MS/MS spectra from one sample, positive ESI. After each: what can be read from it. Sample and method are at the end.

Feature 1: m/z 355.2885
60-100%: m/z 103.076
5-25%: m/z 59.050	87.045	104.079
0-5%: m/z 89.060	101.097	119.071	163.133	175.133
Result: Ion C17H40NO6+, likely [M+NH4]+ of C17H36O6; structure open. Likely class: Organooxygen compounds. What was isolated is the M+1 isotope of that ion. Estimated probability 0.86. It comes off at 1 s.

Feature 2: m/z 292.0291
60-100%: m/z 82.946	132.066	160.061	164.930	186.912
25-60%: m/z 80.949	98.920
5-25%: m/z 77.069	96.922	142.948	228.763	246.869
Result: Reads as inorganic or metal-containing ion. Estimated probability 0.65. It comes off at 40 s.

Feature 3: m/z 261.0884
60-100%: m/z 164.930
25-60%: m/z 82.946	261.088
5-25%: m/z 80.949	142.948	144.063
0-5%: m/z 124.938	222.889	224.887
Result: Composition C8H18N2NaO4S+; not identified further. Another ion of the same compound would help confirm this. Some main peaks are unassigned, so the spectrum may be mixed. It comes off at 41 s.

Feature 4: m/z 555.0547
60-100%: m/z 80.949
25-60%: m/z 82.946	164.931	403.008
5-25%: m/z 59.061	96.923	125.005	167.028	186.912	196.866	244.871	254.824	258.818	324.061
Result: Reads as inorganic or metal-containing ion. Estimated probability 0.80. It comes off at 41 s.

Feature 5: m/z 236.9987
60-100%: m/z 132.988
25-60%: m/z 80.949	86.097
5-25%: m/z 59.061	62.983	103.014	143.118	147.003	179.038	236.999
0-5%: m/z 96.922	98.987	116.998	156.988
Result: No formula scored well. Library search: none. It comes off at 43 s.

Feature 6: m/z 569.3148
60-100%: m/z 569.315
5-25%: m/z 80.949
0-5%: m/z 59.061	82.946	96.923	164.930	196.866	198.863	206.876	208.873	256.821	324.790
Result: Best ion formula, uncertain: C24H50NaO13+. Another ion of the same compound would help confirm this. It comes off at 45 s.

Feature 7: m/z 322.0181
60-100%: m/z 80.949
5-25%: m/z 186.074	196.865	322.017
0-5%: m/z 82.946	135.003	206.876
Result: Reads as inorganic or metal-containing ion. Estimated probability 0.80. It comes off at 45 s.

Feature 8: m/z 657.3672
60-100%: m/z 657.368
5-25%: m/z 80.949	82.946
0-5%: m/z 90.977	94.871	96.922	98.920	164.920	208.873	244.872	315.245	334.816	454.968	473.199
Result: Best ion formula, uncertain: C28H58NaO15+. Another ion of the same compound would help confirm this. It comes off at 45 s.

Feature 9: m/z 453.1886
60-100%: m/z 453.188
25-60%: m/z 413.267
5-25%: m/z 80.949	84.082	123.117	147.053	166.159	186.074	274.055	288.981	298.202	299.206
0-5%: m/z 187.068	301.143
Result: Fragments with one fitting formula: 166.159 C11H20N+, 123.117 C9H15+, 84.082 C5H10N+. Possible markers: 84.082 (lysine or pipecolate immonium). No formula scored well. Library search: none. It comes off at 49 s.

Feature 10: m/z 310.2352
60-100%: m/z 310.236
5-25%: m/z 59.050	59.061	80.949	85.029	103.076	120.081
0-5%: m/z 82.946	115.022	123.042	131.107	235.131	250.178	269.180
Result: Fragments with one fitting formula: 103.076 C5H11O2+, 85.029 C4H5O2+. No formula scored well. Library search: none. It comes off at 50 s.

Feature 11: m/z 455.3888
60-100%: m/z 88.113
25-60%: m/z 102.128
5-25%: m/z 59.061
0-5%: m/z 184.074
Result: Fragments with one fitting formula: 102.128 C6H16N+, 88.113 C5H14N+. No formula scored well. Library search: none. It comes off at 62 s.

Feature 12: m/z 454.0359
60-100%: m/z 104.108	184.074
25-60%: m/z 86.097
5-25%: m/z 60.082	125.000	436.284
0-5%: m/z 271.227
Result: Fragments with one fitting formula: 104.108 C5H14NO+, 86.097 C5H12N+. Possible markers: 104.108 (choline). Candidate ion formulas, none certain: C12H18NNaO14P+ (score 0.26, explains 76%). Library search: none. It comes off at 68 s.

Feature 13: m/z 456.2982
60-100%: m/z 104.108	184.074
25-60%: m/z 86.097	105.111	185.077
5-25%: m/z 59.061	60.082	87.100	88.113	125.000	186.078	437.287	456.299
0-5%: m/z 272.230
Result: Fragments with one fitting formula: 104.108 C5H14NO+, 88.113 C5H14N+, 86.097 C5H12N+. Possible markers: 104.108 (choline). No formula scored well. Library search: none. It comes off at 69 s.

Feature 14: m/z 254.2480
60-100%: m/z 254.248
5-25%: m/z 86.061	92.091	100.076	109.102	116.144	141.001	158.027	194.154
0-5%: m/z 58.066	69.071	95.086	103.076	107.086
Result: Best ion formula, uncertain: C16H32NO+. May be an in-source fragment. Estimated probability 0.75. It comes off at 70 s.
Assigned peaks: 58.066 = C3H8N+ loss of C13H24O | 69.071 = C5H9+ loss of C11H23NO | 86.061 = C4H8NO+ loss of C12H24 | 95.086 = C7H11+ loss of C9H21NO | 100.076 = C5H10NO+ loss of C11H22 | 107.086 = C8H11+ loss of C8H21NO | 109.102 = C8H13+ loss of C8H19NO | 116.144 = C7H18N+ loss of C9H14O | 254.248 = C16H32NO+ (precursor)

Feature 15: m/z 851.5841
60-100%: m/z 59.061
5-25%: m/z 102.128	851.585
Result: Best ion formula, uncertain: C43H83N2O14+. Another ion of the same compound would help confirm this. Estimated probability 0.65. It comes off at 81 s.
Assigned peaks: 59.061 = C2H7N2+ | 102.128 = C6H16N+ | 851.585 = C43H83N2O14+ (precursor)

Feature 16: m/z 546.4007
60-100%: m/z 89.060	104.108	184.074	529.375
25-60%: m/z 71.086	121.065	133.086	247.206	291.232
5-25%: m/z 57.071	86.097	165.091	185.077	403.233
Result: Mass differences fit NH3 to 529.375. Fragments with one fitting formula: 133.086 C6H13O3+, 121.065 C8H9O+, 104.108 C5H14NO+, 89.060 C4H9O2+, 86.097 C5H12N+, 71.086 C5H11+. Possible markers: 133.086 (polyethylene glycol unit), 104.108 (choline), 89.060 (polyethylene glycol unit). No formula scored well. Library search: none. It comes off at 82 s.

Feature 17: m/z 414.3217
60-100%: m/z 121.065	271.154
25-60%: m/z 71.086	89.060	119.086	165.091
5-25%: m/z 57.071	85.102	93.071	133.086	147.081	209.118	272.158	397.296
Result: Ion C23H44NO5+, likely [M+NH4]+ of C23H40O5; structure open. Estimated probability 0.97. It comes off at 90 s.
Possible structures for C23H40O5 [M+NH4]+ (probability): CCCCCCC(C)(C)c1ccc(OCCOCCOCCOCCO)cc1: 30% | not listed: 70%
Assigned peaks: 57.071 = C4H9+ | 71.086 = C5H11+ | 85.102 = C6H13+ | 93.071 = C7H9+ | 119.086 = C9H11+ | 121.065 = C8H9O+ | 147.081 = C10H11O+ | 165.091 = C10H13O2+ | 209.118 = C12H17O3+ | 271.154 = C14H23O5+ loss of C9H21N | 397.296 = C23H41O5+ loss of NH3

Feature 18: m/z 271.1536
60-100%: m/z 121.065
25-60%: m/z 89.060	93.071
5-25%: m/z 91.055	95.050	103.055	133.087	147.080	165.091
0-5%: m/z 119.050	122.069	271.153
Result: Likely 2-[2-[2-(2-phenoxyethoxy)ethoxy]ethoxy]ethanol, OCCOCCOCCOCCOc1ccccc1 (C14H22O5, [M+H]+). Likely class: Phenol ethers. Estimated probability 0.77. It comes off at 94 s.
Possible structures for C14H22O5 [M+H]+ (probability): 2-[2-[2-(2-phenoxyethoxy)ethoxy]ethoxy]ethanol, OCCOCCOCCOCCOc1ccccc1: 77% | not listed: 23%
Assigned peaks: 89.060 = C4H9O2+ (piece *CCOCCO) | 91.055 = C7H7+ loss of C7H16O5 | 93.071 = C7H9+ loss of C7H14O5 | 95.050 = C6H7O+ (piece *Oc1ccccc1) | 103.055 = C8H7+ loss of C6H16O5 | 121.065 = C8H9O+ (piece *CCOc1ccccc1) | 133.087 = C6H13O3+ (piece *CCOCCOCCO) | 147.080 = C10H11O+ loss of C4H12O4 | 165.091 = C10H13O2+ (piece *CCOCCOc1ccccc1) | 271.153 = C14H23O5+ (precursor)

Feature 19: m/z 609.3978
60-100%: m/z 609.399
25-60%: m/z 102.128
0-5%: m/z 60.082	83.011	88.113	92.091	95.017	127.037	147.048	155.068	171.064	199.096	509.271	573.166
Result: Best ion formula, uncertain: C32H58NaO9+. Another ion of the same compound would help confirm this. It comes off at 96 s.

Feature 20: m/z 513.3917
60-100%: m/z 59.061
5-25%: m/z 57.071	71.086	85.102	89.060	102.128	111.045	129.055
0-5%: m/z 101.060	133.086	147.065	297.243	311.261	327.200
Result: Fragments with one fitting formula: 129.055 C6H9O3+, 111.045 C6H7O2+, 102.128 C6H16N+, 89.060 C4H9O2+, 85.102 C6H13+, 71.086 C5H11+. No formula scored well. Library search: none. It comes off at 107 s.

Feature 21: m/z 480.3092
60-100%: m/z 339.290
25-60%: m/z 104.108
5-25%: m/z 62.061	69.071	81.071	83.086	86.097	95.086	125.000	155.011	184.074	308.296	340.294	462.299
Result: Composition C23H47NO7P+; not identified further. Likely class: Glycerophospholipids. Estimated probability 1.00. It comes off at 112 s.
Assigned peaks: 62.061 = C2H8NO+ | 69.071 = C5H9+ | 81.071 = C6H9+ | 83.086 = C6H11+ | 86.097 = C5H12N+ | 95.086 = C7H11+ | 104.108 = C5H14NO+ | 125.000 = C2H6O4P+ | 155.011 = C3H8O5P+ | 184.074 = C5H15NO4P+ | 308.296 = C20H38NO+ loss of C3H9O6P | 462.299 = C23H45NO6P+ loss of H2O

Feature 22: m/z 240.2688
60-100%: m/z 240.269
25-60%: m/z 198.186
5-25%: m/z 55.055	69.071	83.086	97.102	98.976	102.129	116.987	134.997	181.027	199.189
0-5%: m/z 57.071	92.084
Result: Best ion formula, uncertain: C16H34N+. It comes off at 113 s.

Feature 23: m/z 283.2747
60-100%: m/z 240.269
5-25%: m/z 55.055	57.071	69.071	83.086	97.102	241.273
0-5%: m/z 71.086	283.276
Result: Ion C17H35N2O+, likely [M+H]+ of C17H34N2O; structure open. Estimated probability 0.82. It comes off at 113 s.
Possible structures for C17H34N2O [M+H]+ (probability): [(Z)-hexadec-7-enyl]urea, CCCCCCCCC=CCCCCCCNC(N)=O: 44% | not listed: 56%
Assigned peaks: 55.055 = C4H7+ | 57.071 = C4H9+ | 69.071 = C5H9+ | 83.086 = C6H11+ | 97.102 = C7H13+ loss of C10H22N2O | 240.269 = C16H34N+ loss of HNCO | 283.276 = C17H35N2O+ (precursor)

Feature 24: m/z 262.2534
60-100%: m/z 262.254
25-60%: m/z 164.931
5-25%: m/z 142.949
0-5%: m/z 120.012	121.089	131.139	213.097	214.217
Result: Composition C18H32N+; not identified further. May be an in-source fragment. It comes off at 117 s.

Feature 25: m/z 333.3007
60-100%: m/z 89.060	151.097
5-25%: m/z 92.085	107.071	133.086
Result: Tentatively 2-[2-(2-tridecoxyethoxy)ethoxy]ethanol, CCCCCCCCCCCCCOCCOCCOCCO or a related isomer (C19H40O4, [M+H]+). Likely class: Organooxygen compounds. Estimated probability 0.70. It comes off at 130 s.
Possible structures for C19H40O4 [M+H]+ (probability): 2-[2-(2-tridecoxyethoxy)ethoxy]ethanol, CCCCCCCCCCCCCOCCOCCOCCO: 70% | not listed: 30%
Assigned peaks: 107.071 = C4H11O3+ | 151.097 = C6H15O4+ loss of C13H26

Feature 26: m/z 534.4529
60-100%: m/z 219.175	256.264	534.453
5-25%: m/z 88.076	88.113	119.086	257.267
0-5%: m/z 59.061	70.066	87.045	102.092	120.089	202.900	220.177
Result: Fragments with one fitting formula: 119.086 C9H11+, 88.113 C5H14N+, 88.076 C4H10NO+. No formula scored well. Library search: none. It comes off at 135 s.

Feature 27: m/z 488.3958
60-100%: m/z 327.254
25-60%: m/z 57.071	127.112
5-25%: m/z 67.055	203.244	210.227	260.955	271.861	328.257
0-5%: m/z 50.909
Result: Best ion formula, uncertain: C27H54NO6+. It comes off at 141 s.

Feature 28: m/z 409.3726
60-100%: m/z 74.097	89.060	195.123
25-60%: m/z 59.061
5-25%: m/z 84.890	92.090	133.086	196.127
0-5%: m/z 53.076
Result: Best ion formula, uncertain: C22H50NO5+. What was isolated is the M+1 isotope of that ion. Estimated probability 0.82. It comes off at 153 s.

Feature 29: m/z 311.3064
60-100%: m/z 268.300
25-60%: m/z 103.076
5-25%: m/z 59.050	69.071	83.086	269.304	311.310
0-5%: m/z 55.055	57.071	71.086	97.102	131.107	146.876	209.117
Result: Ion C19H39N2O+, likely [M+H]+ of C19H38N2O; structure open. Estimated probability 0.86. It comes off at 160 s.
Possible structures for C19H38N2O [M+H]+ (probability): [(Z)-octadec-9-enyl]urea, CCCCCCCCC=CCCCCCCCCNC(N)=O: 52% | not listed: 48%
Assigned peaks: 55.055 = C4H7+ | 57.071 = C4H9+ | 59.050 = C3H7O+ | 69.071 = C5H9+ | 83.086 = C6H11+ | 268.300 = C18H38N+ loss of HNCO | 311.310 = C19H39N2O+ (precursor)

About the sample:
Source: Homo sapiens
Sample metadata: method: positive mode (ESI+); material: plasma; extract: chloroform/methanol (2:1)
Data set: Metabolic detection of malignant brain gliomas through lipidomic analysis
Keywords: Malignant brain gliomas, Lipidomics
MassIVE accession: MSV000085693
